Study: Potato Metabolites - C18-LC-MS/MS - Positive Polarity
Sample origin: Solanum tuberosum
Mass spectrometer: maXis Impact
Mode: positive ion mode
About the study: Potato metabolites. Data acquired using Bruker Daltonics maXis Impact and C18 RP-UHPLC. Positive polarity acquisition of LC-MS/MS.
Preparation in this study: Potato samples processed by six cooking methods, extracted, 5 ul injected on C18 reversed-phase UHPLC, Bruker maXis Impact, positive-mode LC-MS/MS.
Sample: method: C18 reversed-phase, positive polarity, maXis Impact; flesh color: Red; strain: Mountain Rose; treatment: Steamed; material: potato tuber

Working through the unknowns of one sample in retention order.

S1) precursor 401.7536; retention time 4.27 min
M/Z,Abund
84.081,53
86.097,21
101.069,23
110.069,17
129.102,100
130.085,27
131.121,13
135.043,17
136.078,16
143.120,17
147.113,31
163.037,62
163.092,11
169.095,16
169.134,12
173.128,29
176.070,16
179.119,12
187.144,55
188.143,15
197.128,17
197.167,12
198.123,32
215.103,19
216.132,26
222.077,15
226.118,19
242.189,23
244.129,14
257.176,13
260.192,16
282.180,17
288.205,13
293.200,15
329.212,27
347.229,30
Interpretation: Low-mass fragments fit 86.097 C5H12N+, 84.081 C5H10N+.

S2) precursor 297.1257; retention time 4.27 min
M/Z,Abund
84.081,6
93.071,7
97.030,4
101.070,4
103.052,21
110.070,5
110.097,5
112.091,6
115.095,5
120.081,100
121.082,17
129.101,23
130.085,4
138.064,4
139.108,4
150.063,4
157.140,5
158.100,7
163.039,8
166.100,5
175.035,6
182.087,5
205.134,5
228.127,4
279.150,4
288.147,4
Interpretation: Ion C14H21N2O3S+, likely [M+H]+ of C14H20N2O3S; structure open. This scan alone may not settle the call. Estimated probability 0.70.
Candidates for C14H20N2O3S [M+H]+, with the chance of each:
  0.10 H-Phe-Met-OH, CSCCC(NC(=O)C(N)Cc1ccccc1)C(=O)O
  0.90 something else

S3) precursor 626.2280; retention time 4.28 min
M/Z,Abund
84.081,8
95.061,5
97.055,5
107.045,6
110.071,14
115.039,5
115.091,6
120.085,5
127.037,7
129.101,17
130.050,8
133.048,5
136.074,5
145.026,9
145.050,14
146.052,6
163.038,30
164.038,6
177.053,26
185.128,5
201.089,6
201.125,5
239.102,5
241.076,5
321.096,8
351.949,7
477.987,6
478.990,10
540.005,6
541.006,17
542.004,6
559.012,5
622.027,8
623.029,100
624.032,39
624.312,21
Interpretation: The ion is C25H40NO17+. This scan alone may not settle the call. Much of the strong signal is not assigned to this ion.
